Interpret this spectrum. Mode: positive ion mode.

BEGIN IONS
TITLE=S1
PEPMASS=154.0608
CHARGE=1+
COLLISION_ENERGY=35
110.072 100 C5H8N3+
79.904 16
55.086 15
69.095 14
END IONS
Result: C6H8N3O2+; most likely C6H7N3O2 as [M+H]+. No structure assigned. The spectrum may be mixed. It comes off at 3.4 min.

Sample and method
Organism: Mus musculus
MS platform: Thermo Q Exactive Orbitrap
Study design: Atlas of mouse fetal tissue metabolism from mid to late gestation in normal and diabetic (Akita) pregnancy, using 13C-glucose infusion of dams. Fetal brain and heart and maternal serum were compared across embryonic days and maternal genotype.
Material: fetal brain
Genotype: Akita diabetic dam
Treatment: 13C-glucose infusion of dam for 3 hours
Health: diabetic pregnancy (hyperglycemic)
Time: embryonic day 18
Project: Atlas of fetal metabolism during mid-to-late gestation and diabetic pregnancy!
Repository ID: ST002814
